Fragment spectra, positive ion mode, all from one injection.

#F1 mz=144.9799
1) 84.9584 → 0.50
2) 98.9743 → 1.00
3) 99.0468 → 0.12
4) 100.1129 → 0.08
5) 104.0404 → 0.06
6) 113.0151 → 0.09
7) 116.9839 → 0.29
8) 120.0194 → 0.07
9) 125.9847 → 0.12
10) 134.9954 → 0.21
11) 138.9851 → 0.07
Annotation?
Reads as inorganic or metal-containing ion. Retention time: 89 s.

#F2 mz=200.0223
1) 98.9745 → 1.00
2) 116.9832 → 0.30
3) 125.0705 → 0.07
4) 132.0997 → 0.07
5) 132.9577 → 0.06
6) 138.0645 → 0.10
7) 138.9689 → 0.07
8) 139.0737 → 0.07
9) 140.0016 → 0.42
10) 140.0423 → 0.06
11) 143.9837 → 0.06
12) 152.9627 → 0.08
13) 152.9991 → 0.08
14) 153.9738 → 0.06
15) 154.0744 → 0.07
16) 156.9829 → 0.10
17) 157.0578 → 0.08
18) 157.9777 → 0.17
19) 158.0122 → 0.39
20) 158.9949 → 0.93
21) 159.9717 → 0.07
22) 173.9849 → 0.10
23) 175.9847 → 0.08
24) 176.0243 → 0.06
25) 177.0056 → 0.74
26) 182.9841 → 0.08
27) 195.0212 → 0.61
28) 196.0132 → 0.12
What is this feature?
Reads as calcium adduct ion (CaC6H10NO4+). Retention time: 91 s.

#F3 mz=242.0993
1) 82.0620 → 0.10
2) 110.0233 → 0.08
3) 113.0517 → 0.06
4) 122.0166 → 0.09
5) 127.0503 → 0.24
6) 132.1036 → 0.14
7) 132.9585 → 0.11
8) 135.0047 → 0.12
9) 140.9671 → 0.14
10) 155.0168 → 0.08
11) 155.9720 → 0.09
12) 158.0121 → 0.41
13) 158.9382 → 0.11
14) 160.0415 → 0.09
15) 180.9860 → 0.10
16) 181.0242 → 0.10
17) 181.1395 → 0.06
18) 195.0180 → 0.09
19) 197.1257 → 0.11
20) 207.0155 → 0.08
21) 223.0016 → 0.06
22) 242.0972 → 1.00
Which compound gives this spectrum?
Ion formula probably C9H17NNaO5+. This ion alone may not settle the call. Retention time: 91 s.

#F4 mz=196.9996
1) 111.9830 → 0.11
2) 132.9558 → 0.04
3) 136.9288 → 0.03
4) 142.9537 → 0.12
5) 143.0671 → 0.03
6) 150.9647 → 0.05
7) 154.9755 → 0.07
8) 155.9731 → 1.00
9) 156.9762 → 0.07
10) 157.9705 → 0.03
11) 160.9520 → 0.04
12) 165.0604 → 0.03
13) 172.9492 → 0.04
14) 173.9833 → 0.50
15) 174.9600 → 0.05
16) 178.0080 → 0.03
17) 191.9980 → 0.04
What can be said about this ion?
Reads as inorganic or metal-containing ion. Retention time: 92 s.

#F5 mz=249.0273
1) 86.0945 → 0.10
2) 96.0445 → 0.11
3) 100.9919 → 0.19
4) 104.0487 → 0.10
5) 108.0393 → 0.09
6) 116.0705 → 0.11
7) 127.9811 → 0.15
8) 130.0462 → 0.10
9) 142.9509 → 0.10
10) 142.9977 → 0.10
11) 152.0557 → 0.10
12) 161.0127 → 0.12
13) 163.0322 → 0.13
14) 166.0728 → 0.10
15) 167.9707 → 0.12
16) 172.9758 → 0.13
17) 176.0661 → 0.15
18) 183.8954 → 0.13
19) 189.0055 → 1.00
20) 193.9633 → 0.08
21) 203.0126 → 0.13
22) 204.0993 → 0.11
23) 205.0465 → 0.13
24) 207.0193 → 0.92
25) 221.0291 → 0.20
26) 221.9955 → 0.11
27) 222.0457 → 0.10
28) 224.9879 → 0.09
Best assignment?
Precursor loses C2H4O2 to 189.0055. Fragments with one fitting formula: 116.0705 C5H10NO2+. Retention time: 92 s.

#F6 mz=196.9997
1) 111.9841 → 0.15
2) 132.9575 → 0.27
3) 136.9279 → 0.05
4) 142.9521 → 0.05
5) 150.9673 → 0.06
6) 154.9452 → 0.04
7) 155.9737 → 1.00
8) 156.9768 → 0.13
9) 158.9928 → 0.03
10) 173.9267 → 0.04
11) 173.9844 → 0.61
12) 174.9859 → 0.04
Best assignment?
Reads as inorganic or metal-containing ion. Retention time: 93 s.

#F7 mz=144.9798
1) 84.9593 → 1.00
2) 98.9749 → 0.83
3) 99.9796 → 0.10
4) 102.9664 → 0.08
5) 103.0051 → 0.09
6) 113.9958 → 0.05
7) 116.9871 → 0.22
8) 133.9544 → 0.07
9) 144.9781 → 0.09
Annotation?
Reads as inorganic or metal-containing ion. Retention time: 93 s.

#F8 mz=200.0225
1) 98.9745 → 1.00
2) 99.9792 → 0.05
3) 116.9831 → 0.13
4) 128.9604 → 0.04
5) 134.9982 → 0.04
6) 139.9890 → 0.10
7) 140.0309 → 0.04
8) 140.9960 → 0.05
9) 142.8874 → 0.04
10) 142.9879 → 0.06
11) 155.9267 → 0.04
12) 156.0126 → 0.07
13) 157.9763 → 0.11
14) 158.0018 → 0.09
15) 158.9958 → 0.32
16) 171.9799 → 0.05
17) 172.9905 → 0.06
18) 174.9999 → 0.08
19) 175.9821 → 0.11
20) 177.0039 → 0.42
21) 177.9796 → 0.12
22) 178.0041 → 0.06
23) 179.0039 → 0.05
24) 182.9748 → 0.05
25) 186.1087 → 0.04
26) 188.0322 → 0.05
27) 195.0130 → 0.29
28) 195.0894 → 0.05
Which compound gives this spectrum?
Reads as calcium adduct ion (CaC6H10NO4+). Retention time: 94 s.

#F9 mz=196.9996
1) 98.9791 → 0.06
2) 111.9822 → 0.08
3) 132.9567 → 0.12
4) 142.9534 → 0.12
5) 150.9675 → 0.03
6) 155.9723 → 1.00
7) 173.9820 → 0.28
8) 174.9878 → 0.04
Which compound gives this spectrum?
Reads as inorganic or metal-containing ion. Retention time: 94 s.

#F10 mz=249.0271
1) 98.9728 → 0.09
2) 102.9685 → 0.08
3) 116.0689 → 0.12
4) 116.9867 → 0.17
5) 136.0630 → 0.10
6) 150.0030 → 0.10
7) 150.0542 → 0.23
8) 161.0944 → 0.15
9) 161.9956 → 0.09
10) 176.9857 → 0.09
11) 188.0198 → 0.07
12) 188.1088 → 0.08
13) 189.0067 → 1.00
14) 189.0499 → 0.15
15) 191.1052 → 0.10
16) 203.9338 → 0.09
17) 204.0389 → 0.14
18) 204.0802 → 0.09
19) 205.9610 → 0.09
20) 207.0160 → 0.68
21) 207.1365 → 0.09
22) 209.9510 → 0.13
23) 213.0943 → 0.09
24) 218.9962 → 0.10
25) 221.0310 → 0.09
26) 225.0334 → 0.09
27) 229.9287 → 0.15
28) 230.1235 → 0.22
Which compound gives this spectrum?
Precursor loses C2H2O to 207.0160, C2H4O2 to 189.0067. Fragments with one fitting formula: 116.0689 C5H10NO2+. Retention time: 97 s.

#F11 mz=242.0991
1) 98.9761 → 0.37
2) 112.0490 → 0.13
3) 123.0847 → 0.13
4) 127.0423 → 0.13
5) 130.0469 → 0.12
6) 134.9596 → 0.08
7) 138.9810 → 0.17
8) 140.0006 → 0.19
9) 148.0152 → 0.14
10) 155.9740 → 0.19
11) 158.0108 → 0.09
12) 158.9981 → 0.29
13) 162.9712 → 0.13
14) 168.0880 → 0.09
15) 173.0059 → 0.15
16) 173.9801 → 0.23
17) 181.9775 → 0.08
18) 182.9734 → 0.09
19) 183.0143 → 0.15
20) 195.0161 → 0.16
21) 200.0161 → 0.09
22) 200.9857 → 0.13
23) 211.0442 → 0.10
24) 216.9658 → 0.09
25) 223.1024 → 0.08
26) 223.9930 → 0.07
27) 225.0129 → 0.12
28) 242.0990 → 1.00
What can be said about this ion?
Ion formula C9H17NNaO5+; adduct and structure open. This ion alone may not settle the call. Some main peaks are unassigned, so the spectrum may be mixed. Retention time: 97 s.

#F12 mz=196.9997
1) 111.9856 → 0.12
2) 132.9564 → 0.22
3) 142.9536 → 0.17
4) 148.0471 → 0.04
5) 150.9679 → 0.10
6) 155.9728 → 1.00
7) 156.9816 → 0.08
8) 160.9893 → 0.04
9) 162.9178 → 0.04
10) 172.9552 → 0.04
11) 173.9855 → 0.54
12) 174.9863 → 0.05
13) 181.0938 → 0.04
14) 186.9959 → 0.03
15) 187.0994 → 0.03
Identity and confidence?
Reads as inorganic or metal-containing ion. Retention time: 98 s.

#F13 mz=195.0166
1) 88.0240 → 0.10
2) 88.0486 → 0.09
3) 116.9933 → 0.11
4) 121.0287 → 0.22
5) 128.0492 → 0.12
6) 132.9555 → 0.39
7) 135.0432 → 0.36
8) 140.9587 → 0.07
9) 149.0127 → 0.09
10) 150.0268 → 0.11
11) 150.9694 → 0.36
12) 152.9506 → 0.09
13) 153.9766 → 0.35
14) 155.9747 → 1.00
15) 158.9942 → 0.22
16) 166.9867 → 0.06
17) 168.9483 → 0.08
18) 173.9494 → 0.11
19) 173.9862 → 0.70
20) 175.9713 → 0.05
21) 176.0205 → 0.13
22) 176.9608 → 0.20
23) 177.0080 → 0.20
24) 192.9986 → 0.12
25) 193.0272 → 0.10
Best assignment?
Reads as inorganic or metal-containing ion. This scan alone may not settle the call. Retention time: 100 s.

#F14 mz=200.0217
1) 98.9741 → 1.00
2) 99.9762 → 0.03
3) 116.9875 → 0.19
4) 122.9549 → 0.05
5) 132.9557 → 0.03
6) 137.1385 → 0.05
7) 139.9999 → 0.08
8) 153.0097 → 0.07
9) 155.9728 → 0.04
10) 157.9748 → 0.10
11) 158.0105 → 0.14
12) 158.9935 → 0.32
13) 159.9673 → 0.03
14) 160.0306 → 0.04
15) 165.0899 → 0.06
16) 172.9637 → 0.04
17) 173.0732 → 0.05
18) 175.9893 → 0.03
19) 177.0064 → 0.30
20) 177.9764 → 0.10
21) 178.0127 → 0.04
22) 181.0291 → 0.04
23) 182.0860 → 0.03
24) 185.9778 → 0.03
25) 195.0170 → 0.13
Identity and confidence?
Reads as calcium adduct ion (CaC6H10NO4+). Retention time: 100 s.

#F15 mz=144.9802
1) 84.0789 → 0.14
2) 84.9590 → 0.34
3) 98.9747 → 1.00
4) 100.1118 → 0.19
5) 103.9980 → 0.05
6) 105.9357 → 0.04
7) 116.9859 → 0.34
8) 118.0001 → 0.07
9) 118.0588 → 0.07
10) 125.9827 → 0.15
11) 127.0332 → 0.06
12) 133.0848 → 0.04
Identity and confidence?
Reads as inorganic or metal-containing ion. Retention time: 101 s.

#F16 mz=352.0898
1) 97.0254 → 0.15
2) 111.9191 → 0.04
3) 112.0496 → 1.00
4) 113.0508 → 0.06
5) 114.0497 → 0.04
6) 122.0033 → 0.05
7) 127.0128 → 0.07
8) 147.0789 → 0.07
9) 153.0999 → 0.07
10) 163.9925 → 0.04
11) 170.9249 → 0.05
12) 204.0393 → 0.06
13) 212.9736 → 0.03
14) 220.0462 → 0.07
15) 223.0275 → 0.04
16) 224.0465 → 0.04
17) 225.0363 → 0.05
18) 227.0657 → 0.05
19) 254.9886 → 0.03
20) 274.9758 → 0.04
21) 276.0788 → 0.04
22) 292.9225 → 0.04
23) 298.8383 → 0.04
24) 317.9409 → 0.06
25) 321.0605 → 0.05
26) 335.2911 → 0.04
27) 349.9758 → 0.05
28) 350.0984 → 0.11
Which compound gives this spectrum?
Ranked ion formulas (unconfirmed): C16H16F2N3O2S+, score 0.89. The first would be C16H15F2N3O2S as [M+H]+. Assuming C16H16F2N3O2S+: assigned ions: 224.0465 C9H10N3O2S+, 204.0393 C7H8F2N3S+, 153.0999 C8H13N2O+, 147.0789 C10H11O+, 127.0128 C2H5F2N2S+. Retention time: 101 s.

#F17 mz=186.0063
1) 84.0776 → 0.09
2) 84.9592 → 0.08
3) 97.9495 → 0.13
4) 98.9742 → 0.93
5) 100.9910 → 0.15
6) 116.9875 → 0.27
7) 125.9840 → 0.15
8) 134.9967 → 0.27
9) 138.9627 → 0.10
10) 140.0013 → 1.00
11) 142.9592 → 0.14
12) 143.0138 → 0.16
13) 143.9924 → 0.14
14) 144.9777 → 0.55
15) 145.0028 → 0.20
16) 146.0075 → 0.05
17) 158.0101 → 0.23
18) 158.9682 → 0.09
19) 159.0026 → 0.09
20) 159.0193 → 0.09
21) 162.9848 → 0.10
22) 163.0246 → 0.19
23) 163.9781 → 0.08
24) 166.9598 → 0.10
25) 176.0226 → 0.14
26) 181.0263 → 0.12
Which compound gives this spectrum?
Reads as calcium adduct ion (CaC6H7N2ONa+). Retention time: 102 s.

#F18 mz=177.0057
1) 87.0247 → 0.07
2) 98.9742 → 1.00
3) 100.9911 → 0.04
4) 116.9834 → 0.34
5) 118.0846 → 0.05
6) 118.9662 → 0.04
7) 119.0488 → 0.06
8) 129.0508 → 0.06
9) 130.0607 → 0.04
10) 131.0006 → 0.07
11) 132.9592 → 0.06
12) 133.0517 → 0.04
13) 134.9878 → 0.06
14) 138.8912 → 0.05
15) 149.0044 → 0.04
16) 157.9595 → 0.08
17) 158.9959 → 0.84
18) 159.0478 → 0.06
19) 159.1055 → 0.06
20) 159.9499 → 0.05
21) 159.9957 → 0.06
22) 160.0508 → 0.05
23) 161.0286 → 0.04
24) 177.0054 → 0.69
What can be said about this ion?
Reads as inorganic or metal-containing ion. Retention time: 102 s.

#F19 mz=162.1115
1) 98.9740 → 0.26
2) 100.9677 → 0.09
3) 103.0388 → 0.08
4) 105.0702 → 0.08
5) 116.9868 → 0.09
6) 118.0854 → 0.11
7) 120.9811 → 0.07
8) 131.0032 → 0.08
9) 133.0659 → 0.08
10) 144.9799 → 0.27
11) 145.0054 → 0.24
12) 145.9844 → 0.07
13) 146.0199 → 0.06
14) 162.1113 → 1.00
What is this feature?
Precursor loses C3H9N to 103.0388. Fragments with one fitting formula: 118.0854 C5H12NO2+. Retention time: 103 s.

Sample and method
Species: Mus musculus
Instrument: Bruker impact HD (Q-TOF)
Study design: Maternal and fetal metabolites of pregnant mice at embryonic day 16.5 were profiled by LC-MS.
This injection: time: embryonic day 16.5
Data set: Maternal and fetal metabolites GF/SPF E16.5 (mouse)
Keywords: Fetomaternal, Germ-Free, Pregnancy, Microbiome
